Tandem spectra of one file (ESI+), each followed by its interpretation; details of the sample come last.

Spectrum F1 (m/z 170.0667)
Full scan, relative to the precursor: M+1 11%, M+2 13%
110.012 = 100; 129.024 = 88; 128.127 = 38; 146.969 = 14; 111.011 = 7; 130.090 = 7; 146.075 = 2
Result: Probably not a sample metabolite as such: magnesium adduct ion, MgC7H11N2Na+. A better scan would help confirm this. Confidence 0.72. RT = 290 s CE 35.

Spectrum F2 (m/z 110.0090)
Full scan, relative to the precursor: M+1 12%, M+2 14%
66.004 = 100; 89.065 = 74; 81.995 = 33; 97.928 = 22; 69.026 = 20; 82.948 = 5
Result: Likely inorganic or metal-containing ion. A better scan would help confirm this. Confidence 0.78. RT = 291 s CE 35.

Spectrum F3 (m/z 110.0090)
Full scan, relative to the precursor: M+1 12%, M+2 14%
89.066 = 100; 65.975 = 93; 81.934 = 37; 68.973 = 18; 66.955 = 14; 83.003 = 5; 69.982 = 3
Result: Likely inorganic or metal-containing ion. Confidence 0.65. RT = 292 s CE 35.

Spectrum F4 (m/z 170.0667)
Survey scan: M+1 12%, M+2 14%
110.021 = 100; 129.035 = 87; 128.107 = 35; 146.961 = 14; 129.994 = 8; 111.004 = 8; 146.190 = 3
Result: Probably not a sample metabolite as such: magnesium adduct ion, MgC7H11N2Na+. A better scan would help confirm this. Confidence 0.72. RT = 292 s CE 35.

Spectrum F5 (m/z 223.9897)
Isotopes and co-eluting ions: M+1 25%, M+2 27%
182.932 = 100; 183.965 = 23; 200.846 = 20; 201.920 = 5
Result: Likely inorganic or metal-containing ion. Confidence 0.65. RT = 293 s CE 35.

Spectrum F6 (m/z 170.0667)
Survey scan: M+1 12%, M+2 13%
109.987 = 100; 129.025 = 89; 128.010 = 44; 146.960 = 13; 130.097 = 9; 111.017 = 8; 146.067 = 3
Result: Probably not a sample metabolite as such: magnesium adduct ion, MgC7H11N2Na+. A better scan would help confirm this. Confidence 0.72. RT = 294 s CE 35.

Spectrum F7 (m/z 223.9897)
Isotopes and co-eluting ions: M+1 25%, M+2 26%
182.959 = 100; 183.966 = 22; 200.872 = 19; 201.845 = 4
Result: Likely inorganic or metal-containing ion. Confidence 0.80. RT = 294 s CE 35.

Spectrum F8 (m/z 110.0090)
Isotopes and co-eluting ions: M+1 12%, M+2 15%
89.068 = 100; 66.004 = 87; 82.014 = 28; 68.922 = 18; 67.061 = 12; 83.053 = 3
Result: Likely inorganic or metal-containing ion. A better scan would help confirm this. Confidence 0.77. RT = 295 s CE 35.

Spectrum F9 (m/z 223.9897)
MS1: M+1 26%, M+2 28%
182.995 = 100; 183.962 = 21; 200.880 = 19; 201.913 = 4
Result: Likely inorganic or metal-containing ion. A better scan would help confirm this. Confidence 0.78. RT = 296 s CE 35.

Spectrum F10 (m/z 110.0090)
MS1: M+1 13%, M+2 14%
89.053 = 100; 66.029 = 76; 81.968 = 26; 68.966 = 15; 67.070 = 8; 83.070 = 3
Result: Likely inorganic or metal-containing ion. A better scan would help confirm this. Confidence 0.77. RT = 297 s CE 35.

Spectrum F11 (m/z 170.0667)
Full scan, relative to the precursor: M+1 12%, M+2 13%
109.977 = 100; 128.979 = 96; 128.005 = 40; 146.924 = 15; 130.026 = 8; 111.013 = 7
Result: Probably not a sample metabolite as such: magnesium adduct ion, MgC7H11N2Na+. A better scan would help confirm this. Confidence 0.72. RT = 297 s CE 35.

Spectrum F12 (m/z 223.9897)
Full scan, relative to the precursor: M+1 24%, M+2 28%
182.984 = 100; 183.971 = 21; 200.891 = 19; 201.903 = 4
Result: Likely inorganic or metal-containing ion. Confidence 0.80. RT = 297 s CE 35.

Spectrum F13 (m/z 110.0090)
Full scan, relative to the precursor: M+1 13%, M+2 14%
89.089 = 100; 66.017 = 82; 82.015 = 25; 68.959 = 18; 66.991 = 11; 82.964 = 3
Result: Likely inorganic or metal-containing ion. A better scan would help confirm this. Confidence 0.78. RT = 298 s CE 35.

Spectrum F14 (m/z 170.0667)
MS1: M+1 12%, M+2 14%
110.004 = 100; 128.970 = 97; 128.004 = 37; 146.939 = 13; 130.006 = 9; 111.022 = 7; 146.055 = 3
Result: Probably not a sample metabolite as such: magnesium adduct ion, MgC7H11N2Na+. A better scan would help confirm this. Confidence 0.72. RT = 298 s CE 35.

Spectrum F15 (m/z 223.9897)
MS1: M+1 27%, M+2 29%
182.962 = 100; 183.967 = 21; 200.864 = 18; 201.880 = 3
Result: Likely inorganic or metal-containing ion. Confidence 0.80. RT = 299 s CE 35.

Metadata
Listed for the study as a whole: Jatropha curcas, blank sample
MS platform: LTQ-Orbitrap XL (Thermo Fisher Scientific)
Sample: organism: Jatropha curcas; dev stage: stage 4; isolate: KDRI2022_SE15_JC0004; tissue: fruit
Data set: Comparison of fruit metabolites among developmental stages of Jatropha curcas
